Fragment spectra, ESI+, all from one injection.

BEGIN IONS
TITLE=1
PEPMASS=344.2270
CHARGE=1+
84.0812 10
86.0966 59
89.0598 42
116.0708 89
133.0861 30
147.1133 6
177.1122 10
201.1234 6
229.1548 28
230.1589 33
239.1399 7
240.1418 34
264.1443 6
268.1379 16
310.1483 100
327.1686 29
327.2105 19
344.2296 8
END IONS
Ion formula probably C14H34NO8+. A better scan would help confirm this. Observed at 2.1 min.

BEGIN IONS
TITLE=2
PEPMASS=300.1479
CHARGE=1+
85.0286 100 C4H5O2+
91.0391 82 C3H7O3+
93.0371 25 C3H9OS+
97.0286 52 C5H5O2+
99.0442 6 C5H7O2+
103.0393 5 C4H7O3+
109.0289 3
115.0392 7 C5H7O3+
127.0392 54 C6H7O3+
145.0497 79 C6H9O4+
163.0603 72 C6H11O5+
255.0900 22 C9H19O6S+
END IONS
Ion formula probably C11H26NO6S+. Observed at 0.7 min.

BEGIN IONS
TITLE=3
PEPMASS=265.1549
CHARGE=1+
86.0968 5 C5H12N+
100.0758 16 C5H10NO+
105.0696 5 C8H9+
109.9516 5
110.0714 8
110.8591 5
118.0860 7 C5H12NO2+
120.0810 100 C8H10N+
131.0492 8 C9H7O+
166.0866 95 C9H12NO2+
201.1394 5 C13H17N2+
202.1226 16 C13H16NO+
248.1287 52 C14H18NO3+
265.1556 57 C14H21N2O3+ precursor
END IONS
Tentatively 2-(5-aminopentanoylamino)-3-phenylpropanoic acid, NCCCCC(=O)NC(Cc1ccccc1)C(=O)O (C14H20N2O3, [M+H]+). Observed at 2.1 min.
Structure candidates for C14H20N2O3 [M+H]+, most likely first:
- 2-(5-aminopentanoylamino)-3-phenylpropanoic acid, NCCCCC(=O)NC(Cc1ccccc1)C(=O)O: 0.58
- none of these: 0.42

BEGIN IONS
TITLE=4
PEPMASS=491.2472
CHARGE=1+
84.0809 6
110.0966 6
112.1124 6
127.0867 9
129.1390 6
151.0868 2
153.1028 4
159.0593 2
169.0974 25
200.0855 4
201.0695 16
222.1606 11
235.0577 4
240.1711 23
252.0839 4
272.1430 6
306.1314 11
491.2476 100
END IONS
Small ions: 169.0974 C8H13N2O2+, 153.1028 C8H13N2O+, 151.0868 C8H11N2O+, 129.1390 C7H17N2+, 127.0867 C6H11N2O+, 112.1124 C7H14N+, 110.0966 C7H12N+, 84.0809 C5H10N+. Observed at 0.6 min.

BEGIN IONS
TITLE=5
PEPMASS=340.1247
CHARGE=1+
85.0286 36 C4H5O2+
97.0286 94 C5H5O2+
98.0320 26
99.0444 41 C5H7O2+
110.0714 27
127.0391 29 C6H7O3+
143.0340 79 C6H7O4+
195.0655 55 C10H11O4+
227.0556 17 C10H11O6+
239.0550 48 C11H11O6+
241.0702 18 C11H13O6+
245.0664 16 C10H13O7+
248.0772 22 C9H14NO7+
269.0672 35 C12H13O7+
287.0771 44 C12H15O8+
294.1185 42 C11H20NO8+
305.0878 100 C12H17O9+
340.1251 24 C12H22NO10+ precursor
END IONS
Ion formula probably C12H22NO10+. Observed at 0.6 min.

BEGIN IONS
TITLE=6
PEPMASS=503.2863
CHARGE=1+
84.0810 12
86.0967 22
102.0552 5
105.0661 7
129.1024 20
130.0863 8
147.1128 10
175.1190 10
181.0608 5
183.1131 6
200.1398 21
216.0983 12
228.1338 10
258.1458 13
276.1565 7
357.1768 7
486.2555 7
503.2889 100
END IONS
Small ions: 147.1128 C6H15N2O2+, 130.0863 C6H12NO2+, 129.1024 C6H13N2O+, 105.0661 C3H9N2O2+, 102.0552 C4H8NO2+, 86.0967 C5H12N+, 84.0810 C5H10N+. Ranked ion formulas (unconfirmed): C26H39N4O6+ (score 0.22, explains 96%). Observed at 0.6 min.

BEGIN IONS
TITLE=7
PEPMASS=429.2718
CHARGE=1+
86.0966 58 C5H12N+
100.0759 13 C5H10NO+
116.0708 100 C5H10NO2+
142.1231 8 C8H16NO+
167.1545 14 C10H19N2+
187.1444 13 C9H19N2O2+
195.1495 61 C11H19N2O+
199.1077 12 C9H15N2O3+
213.1602 34 C11H21N2O2+
215.1392 24 C10H19N2O3+
217.1187 86 C9H17N2O4+
269.1866 7 C14H25N2O3+
286.2129 25 C14H28N3O3+
296.1970 7 C15H26N3O3+
314.2076 43 C15H28N3O4+
393.2490 6 C20H33N4O4+
412.2440 6 C20H34N3O6+
429.2718 74 C20H37N4O6+ precursor
END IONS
C20H37N4O6+; most likely C20H36N4O6 as [M+H]+. No structure assigned. Observed at 2.1 min.

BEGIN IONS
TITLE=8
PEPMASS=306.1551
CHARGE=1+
84.0809 7 C5H10N+
85.0287 80 C4H5O2+
86.0966 11 C5H12N+
87.0554 5
103.0387 5 C4H7O3+
127.0393 12 C6H7O3+
129.1020 5
145.0495 36 C6H9O4+
147.0766 6
159.1130 41
175.0718 5
187.1079 10
201.1230 7
229.0714 12 C10H13O6+
253.0717 10
271.0811 34
295.3615 5
306.1551 100 C13H24NO7+ precursor
END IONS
Tentatively the lipid CAR 6:1;O3 (C13H23NO7, [M+H]+). Observed at 0.6 min.

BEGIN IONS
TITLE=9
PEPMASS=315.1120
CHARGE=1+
116.0710 7 C5H10NO2+
122.0714 82 C6H8N3+
131.0164 17 C5H7O2S+
139.0980 42 C6H11N4+
140.0818 6 C6H10N3O+
167.0930 19 C7H11N4O+
175.1194 7 C6H15N4O2+
210.0697 42 C9H12N3OS+
220.0780 12 C10H12N4S+•
239.1027 7 C11H15N2O4+
251.0964 100 C11H15N4OS+
255.1449 6 C11H19N4O3+
269.1069 35 C11H17N4O2S+
272.1720 25
279.1900 15
297.1003 6
298.1512 11
315.1102 49 C12H19N4O4S+ precursor
END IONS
Ion formula probably C12H19N4O4S+. Observed at 0.6 min.
Structure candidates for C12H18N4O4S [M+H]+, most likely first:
- CC(=C(CCO)S(=O)O)N(C=O)Cc1cnc(C)nc1N: 0.12
- none of these: 0.88

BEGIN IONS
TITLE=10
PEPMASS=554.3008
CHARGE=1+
84.0810 35 C5H10N+
86.0966 19 C5H12N+
110.0712 13 C5H8N3+
120.0811 30 C8H10N+
129.1024 54 C6H13N2O+
130.0864 29 C6H12NO2+
136.0757 55 C8H10NO+
147.1126 47 C6H15N2O2+
233.1290 70 C13H17N2O2+
244.1654 6 C11H22N3O3+
249.1612 9 C14H21N2O2+
261.1237 49 C14H17N2O3+
276.1710 11 C15H22N3O2+
283.1418 9
294.1816 50 C15H24N3O3+
408.1909 12 C15H30N5O6S+
457.2449 13 C24H33N4O5+
554.2991 100 C26H44N5O6S+ precursor
END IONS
Ion formula probably C26H44N5O6S+. Observed at 2.0 min.

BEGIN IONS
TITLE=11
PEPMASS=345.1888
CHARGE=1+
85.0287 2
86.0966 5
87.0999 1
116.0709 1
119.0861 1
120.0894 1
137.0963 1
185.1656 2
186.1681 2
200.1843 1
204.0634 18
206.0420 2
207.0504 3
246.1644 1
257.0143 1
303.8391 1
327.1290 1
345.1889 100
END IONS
Small ions: 119.0861 C9H11+, 116.0709 C5H10NO2+, 86.0966 C5H12N+, 85.0287 C4H5O2+. Observed at 2.3 min.

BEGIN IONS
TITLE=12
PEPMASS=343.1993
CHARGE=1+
84.0811 8 C5H10N+
86.0967 30 C5H12N+
120.0810 36 C8H10N+
129.1025 5 C6H13N2O+
168.0657 5 C8H10NO3+
178.0502 5 C9H8NO3+
184.1083 5 C8H14N3O2+
212.1038 5 C9H14N3O3+
213.1598 13 C11H21N2O2+
214.0870 10 C13H12NO2+
229.1550 47 C11H21N2O3+
239.1391 36 C12H19N2O3+
244.1662 6 C11H22N3O3+
267.1349 23 C13H19N2O4+
284.1608 5 C13H22N3O4+
309.1451 100
315.1352 5
326.1714 44 C15H24N3O5+
END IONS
Ion formula probably C15H27N4O5+. Observed at 2.1 min.

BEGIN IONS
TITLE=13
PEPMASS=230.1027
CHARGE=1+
87.0443 9 C4H7O2+
115.0391 7 C5H7O3+
116.0708 13 C5H10NO2+
184.0970 58 C9H14NO3+
212.0920 100 C10H14NO4+
230.1020 15 C10H16NO5+ precursor
END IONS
[M+H]+ of C10H15NO5, probably 1-(4-carboxybutanoyl)pyrrolidine-2-carboxylic acid, O=C(O)CCCC(=O)N1CCCC1C(=O)O. Observed at 2.1 min.
Structure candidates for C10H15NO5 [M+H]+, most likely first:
- 1-(4-carboxybutanoyl)pyrrolidine-2-carboxylic acid, O=C(O)CCCC(=O)N1CCCC1C(=O)O: 0.72
- 1-[(3R)-3-carboxybutanoyl]pyrrolidine-2-carboxylic acid, CC(CC(=O)N1CCCC1C(=O)O)C(=O)O: 0.03
- none of these: 0.25

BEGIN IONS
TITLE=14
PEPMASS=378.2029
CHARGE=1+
91.0543 3
100.0758 12 C5H10NO+
114.0550 5 C5H8NO2+
116.0707 64 C5H10NO2+
119.0494 4 C8H7O+
136.0758 100 C8H10NO+
147.0442 15 C9H7O2+
217.1338 10 C13H17N2O+
218.1178 8 C13H16NO2+
220.0975 2
235.1444 3
246.1127 26 C14H16NO3+
262.1076 4 C14H16NO4+
263.1393 91 C14H19N2O3+
279.1342 48 C14H19N2O4+
361.1765 6 C19H25N2O5+
378.2022 12 C19H28N3O5+ precursor
END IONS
[M+H]+ of C19H27N3O5; a weak lead is Val-Tyr-Pro, CC(C)C(N)C(=O)NC(Cc1ccc(O)cc1)C(=O)N1CCCC1C(=O)O or something close to it. Observed at 2.0 min.
Structure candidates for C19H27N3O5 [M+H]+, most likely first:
- Val-Tyr-Pro, CC(C)C(N)C(=O)NC(Cc1ccc(O)cc1)C(=O)N1CCCC1C(=O)O: 0.13
- NCCCCC(=O)NC(Cc1ccc(O)cc1)C(=O)N1CCCC1C(=O)O (in silico): 0.11
- Tyr-Val-Pro, CC(C)C(NC(=O)C(N)Cc1ccc(O)cc1)C(=O)N1CCCC1C(=O)O: 0.07
- none of these: 0.69

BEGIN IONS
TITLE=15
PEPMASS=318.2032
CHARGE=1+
85.0286 4
86.0966 26 C5H12N+
87.0555 9 C3H7N2O+
118.0864 4 C5H12NO2+
120.0812 2
128.1070 3
139.0755 2
157.0865 3
159.1131 18 C7H15N2O2+
173.1287 100 C8H17N2O2+
187.1080 7 C8H15N2O3+
201.1235 26 C9H17N2O3+
219.1339 3
231.1703 2
END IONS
[M+H]+ of C14H27N3O5; a weak lead is Ser-Val-Leu, CC(C)CC(NC(=O)C(NC(=O)C(N)CO)C(C)C)C(=O)O or something close to it. Observed at 2.1 min.
Structure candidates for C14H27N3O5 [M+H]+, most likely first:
- Ser-Val-Ile, CCC(C)C(NC(=O)C(NC(=O)C(N)CO)C(C)C)C(=O)O: 0.20
- Ser-Val-Leu, CC(C)CC(NC(=O)C(NC(=O)C(N)CO)C(C)C)C(=O)O: 0.15
- Ser-Leu-Val, CC(C)CC(NC(=O)C(N)CO)C(=O)NC(C(=O)O)C(C)C: 0.07
- none of these: 0.58

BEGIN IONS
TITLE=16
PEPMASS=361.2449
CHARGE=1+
84.0447 5 C4H6NO+
84.0810 30 C5H10N+
86.0966 12 C5H12N+
101.0711 14 C4H9N2O+
129.1025 25 C6H13N2O+
130.0865 43 C6H12NO2+
142.1228 4 C8H16NO+
143.1181 8 C7H15N2O+
147.1130 72 C6H15N2O2+
173.0923 3
187.1444 100 C9H19N2O2+
201.0870 3
215.1390 12 C10H19N2O3+
260.1967 8 C12H26N3O3+
317.2193 3
361.2451 83 C16H33N4O5+ precursor
END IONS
C16H33N4O5+; most likely C16H32N4O5 as [M+H]+. No structure assigned. Observed at 0.6 min.
Structure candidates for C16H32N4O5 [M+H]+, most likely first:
- threonylisoleucyllysine, CCC(C)C(NC(=O)C(N)C(C)O)C(=O)NC(CCCCN)C(=O)O: 0.18
- threonylleucyllysine, CC(C)CC(NC(=O)C(N)C(C)O)C(=O)NC(CCCCN)C(=O)O: 0.05
- none of these: 0.77

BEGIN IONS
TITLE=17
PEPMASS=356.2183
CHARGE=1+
84.0810 3 C5H10N+
86.0967 14 C5H12N+
95.0606 3 C5H7N2+
110.0713 26 C5H8N3+
112.0751 2
112.0870 3 C5H10N3+
116.0705 4 C5H10NO2+
118.0861 2 C5H12NO2+
120.0809 2 C8H10N+
126.0222 2
136.0758 8 C8H10NO+
156.0773 12 C6H10N3O2+
175.1191 2
219.1491 2 C13H19N2O+
225.0860 2
288.2019 3
310.2129 20 C16H28N3O3+
356.2182 100 C17H30N3O5+ precursor
END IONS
Tentatively N(alpha)-acetyl-N(tele)-(1,4-dihydroxynonan-3-yl)-histidine, CCCCCC(O)C(CCO)n1cnc(CC(NC(C)=O)C(=O)O)c1 (C17H29N3O5, [M+H]+). A better scan would help confirm this. Observed at 2.1 min.
Structure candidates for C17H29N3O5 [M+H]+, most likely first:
- N(alpha)-acetyl-N(tele)-(1,4-dihydroxynonan-3-yl)-histidine, CCCCCC(O)C(CCO)n1cnc(CC(NC(C)=O)C(=O)O)c1: 0.68
- none of these: 0.32

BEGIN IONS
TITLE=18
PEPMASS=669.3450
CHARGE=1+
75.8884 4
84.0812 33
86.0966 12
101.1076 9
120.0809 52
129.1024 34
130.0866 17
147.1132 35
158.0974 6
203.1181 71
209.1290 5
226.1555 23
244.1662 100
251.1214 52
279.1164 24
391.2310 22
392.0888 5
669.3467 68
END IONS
Small ions: 147.1132 C6H15N2O2+, 130.0866 C6H12NO2+, 129.1024 C6H13N2O+, 120.0809 C8H10N+, 101.1076 C5H13N2+, 86.0966 C5H12N+, 84.0812 C5H10N+. Observed at 2.2 min.

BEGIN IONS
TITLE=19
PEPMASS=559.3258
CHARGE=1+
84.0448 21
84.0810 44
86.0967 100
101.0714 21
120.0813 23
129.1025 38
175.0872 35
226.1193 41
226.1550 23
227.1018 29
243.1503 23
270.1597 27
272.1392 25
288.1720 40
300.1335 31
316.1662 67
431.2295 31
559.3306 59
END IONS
Small ions: 129.1025 C6H13N2O+, 120.0813 C8H10N+, 101.0714 C4H9N2O+, 86.0967 C5H12N+, 84.0810 C5H10N+, 84.0448 C4H6NO+. Observed at 2.1 min.

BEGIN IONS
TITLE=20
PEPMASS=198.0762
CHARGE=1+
114.0549 5 C5H8NO2+
116.0705 3 C5H10NO2+
124.0758 14 C7H10NO+
126.9557 3
152.0711 5 C8H10NO2+
170.0814 17 C8H12NO3+
174.9857 5
198.0763 100 C9H12NO4+ precursor
END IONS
[M+H-H2O]+ of C9H13NO5, probably Succinyl-L-proline, O=C(O)CCC(=O)N1CCCC1C(=O)O. Observed at 0.9 min.
Structure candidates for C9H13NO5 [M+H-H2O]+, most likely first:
- Succinyl-L-proline, O=C(O)CCC(=O)N1CCCC1C(=O)O: 0.81
- none of these: 0.19

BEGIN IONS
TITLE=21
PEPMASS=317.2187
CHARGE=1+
75.0558 5 C2H7N2O+
84.0810 50 C5H10N+
86.0967 37 C5H12N+
101.1077 3
115.0868 9 C5H11N2O+
129.1024 45 C6H13N2O+
130.0503 5 C5H8NO3+
130.0865 60 C6H12NO2+
143.1181 86 C7H15N2O+
147.0769 6 C5H11N2O3+
147.1130 89 C6H15N2O2+
157.0974 5 C7H13N2O2+
171.1131 8 C8H15N2O2+
186.1238 6 C8H16N3O2+
204.1349 19 C8H18N3O3+
260.1974 3
282.1814 5 C14H24N3O3+
317.2188 100 C14H29N4O4+ precursor
END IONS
[M+H]+ of C14H28N4O4; a weak lead is isoleucylglycyllysine, CCC(C)C(N)C(=O)NCC(=O)NC(CCCCN)C(=O)O or something close to it. Likely class: Polypeptides. Observed at 0.6 min.
Structure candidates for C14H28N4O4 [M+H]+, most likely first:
- leucylglycyllysine, CC(C)CC(N)C(=O)NCC(=O)NC(CCCCN)C(=O)O: 0.09
- isoleucylglycyllysine, CCC(C)C(N)C(=O)NCC(=O)NC(CCCCN)C(=O)O: 0.07
- glycylisoleucyllysine, CCC(C)C(NC(=O)CN)C(=O)NC(CCCCN)C(=O)O: 0.04
- none of these: 0.80

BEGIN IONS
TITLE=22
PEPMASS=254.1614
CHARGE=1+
98.0603 2 C5H8NO+
125.0711 2 C6H9N2O+
126.0220 2
136.0759 1
144.0806 1
145.0646 1
163.0757 14
166.1337 4 C9H16N3+
167.1180 9 C9H15N2O+
190.0863 3
194.1291 46 C10H16N3O+
195.1130 47 C10H15N2O2+
208.0962 2
212.1394 2
220.1077 3
237.1086 2
237.1351 7 C11H17N4O2+
254.1615 100 C11H20N5O2+ precursor
END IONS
[M+H]+ of C11H19N5O2; a weak lead is Verpacamide A, NC(N)=NCCCC1NC(=O)C2CCCN2C1=O or something close to it. Observed at 0.7 min.
Structure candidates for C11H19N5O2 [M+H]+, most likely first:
- Verpacamide A, NC(N)=NCCCC1NC(=O)C2CCCN2C1=O: 0.56
- none of these: 0.44

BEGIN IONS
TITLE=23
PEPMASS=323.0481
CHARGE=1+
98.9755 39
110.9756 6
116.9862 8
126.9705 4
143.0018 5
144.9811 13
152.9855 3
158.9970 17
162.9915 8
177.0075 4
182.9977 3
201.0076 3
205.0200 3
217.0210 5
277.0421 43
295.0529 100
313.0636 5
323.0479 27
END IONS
Likely calcium adduct ion: CaC16H13NO4+. Observed at 0.9 min.

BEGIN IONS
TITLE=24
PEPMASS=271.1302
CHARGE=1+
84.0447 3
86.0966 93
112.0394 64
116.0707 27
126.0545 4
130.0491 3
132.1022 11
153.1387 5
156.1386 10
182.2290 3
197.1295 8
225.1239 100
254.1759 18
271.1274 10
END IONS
Losses from the precursor: CH2O2 to 225.1239. Ranked ion formulas (unconfirmed): C12H19N2O5+ (score 0.59, explains 86%). The first would be C12H18N2O5 as [M+H]+. Assuming C12H19N2O5+: assigned ions: 225.1239 C11H17N2O3+, 197.1295 C10H17N2O2+, 156.1386 C9H18NO+, 153.1387 C9H17N2+, 132.1022 C6H14NO2+, 116.0707 C5H10NO2+, 112.0394 C5H6NO2+, 86.0966 C5H12N+. Observed at 2.1 min.

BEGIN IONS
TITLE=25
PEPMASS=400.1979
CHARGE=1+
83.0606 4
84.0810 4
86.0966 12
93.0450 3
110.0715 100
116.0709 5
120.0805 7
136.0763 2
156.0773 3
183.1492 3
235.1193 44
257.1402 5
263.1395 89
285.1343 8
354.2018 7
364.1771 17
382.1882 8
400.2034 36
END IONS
Losses from the precursor: 2 H2O to 364.1771. Small ions: 120.0805 C8H10N+, 116.0709 C5H10NO2+, 110.0715 C5H8N3+, 86.0966 C5H12N+. Ranked ion formulas (unconfirmed): C20H26N5O4+ (score 0.50, explains 94%). Observed at 2.1 min.

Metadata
Species: Mus musculus
MS platform: Q Exactive
Preparation in this study: Fecal extracts analysed by untargeted LC-MS/MS on a Q Exactive.
Treatment: BSH active (BSH+)
Medium: high-fat diet
Material: feces
Data set: BSH diet mouse fecal QE
Keywords: bile, bile salt hydrolase, diet, fecal
